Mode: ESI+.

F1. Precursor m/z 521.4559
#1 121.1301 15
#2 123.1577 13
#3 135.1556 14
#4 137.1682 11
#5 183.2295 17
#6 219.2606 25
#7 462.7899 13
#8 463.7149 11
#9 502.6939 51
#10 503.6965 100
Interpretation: Composition C33H61O4+; not identified further. A better scan would help confirm this. It comes off at 68.8 min.

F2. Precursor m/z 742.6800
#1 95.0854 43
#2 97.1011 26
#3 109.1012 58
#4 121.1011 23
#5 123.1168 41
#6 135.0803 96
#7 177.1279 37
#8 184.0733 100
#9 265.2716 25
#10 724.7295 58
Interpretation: Low-mass fragments fit 123.1168 C9H15+, 121.1011 C9H13+, 109.1012 C8H13+, 97.1011 C7H13+, 95.0854 C7H11+. It comes off at 68.8 min.

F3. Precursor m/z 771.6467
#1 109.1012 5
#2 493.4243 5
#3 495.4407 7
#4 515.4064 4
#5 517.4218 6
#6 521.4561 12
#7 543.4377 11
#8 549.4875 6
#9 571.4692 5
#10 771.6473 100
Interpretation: Low-mass fragments fit 109.1012 C8H13+. It comes off at 68.9 min.

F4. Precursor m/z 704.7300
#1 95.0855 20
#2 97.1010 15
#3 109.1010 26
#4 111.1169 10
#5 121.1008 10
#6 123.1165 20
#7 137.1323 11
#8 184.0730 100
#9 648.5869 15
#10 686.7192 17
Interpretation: Precursor loses H2O to 686.7192. Low-mass fragments fit 137.1323 C10H17+, 123.1165 C9H15+, 121.1008 C9H13+, 111.1169 C8H15+, 109.1010 C8H13+, 97.1010 C7H13+, 95.0855 C7H11+. It comes off at 69.0 min.

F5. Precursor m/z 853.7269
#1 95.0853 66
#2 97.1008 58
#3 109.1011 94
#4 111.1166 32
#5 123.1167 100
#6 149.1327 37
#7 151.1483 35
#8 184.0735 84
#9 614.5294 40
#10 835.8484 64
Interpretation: Low-mass fragments fit 151.1483 C11H19+, 149.1327 C11H17+, 123.1167 C9H15+, 111.1166 C8H15+, 109.1011 C8H13+, 97.1008 C7H13+, 95.0853 C7H11+. It comes off at 69.0 min.

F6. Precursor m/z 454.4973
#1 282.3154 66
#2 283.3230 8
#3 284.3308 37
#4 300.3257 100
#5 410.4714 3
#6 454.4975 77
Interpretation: Ion C30H64NO+, likely [M]+ of C30H64NO; structure open. It comes off at 69.0 min.
Assigned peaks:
m/z 282.3154 C19H40N+ loss of C11H24O
m/z 284.3308 C19H42N+ loss of C11H22O
m/z 300.3257 C19H42NO+ loss of C11H22
m/z 454.4975 C30H64NO+ (precursor)

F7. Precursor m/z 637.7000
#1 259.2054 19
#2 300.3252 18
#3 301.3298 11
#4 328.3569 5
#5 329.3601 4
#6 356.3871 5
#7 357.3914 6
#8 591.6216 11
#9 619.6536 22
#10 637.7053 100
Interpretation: No annotation. It comes off at 69.0 min.

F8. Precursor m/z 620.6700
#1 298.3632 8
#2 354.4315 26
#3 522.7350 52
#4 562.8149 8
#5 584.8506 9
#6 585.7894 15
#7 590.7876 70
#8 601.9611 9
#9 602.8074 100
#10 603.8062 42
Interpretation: Composition C42H86NO+; not identified further. A better scan would help confirm this. It comes off at 69.1 min.

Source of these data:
Organism or sample type: Homo sapiens
Mass spectrometer: LTQ Orbitrap Velos
Preparation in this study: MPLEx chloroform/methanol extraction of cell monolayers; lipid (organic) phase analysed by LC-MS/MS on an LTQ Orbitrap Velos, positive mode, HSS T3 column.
Time: 24 h
Treatment: icMERS-CoV infection
Method: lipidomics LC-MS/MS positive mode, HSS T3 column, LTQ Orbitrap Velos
Material: primary human airway epithelial cells
Study: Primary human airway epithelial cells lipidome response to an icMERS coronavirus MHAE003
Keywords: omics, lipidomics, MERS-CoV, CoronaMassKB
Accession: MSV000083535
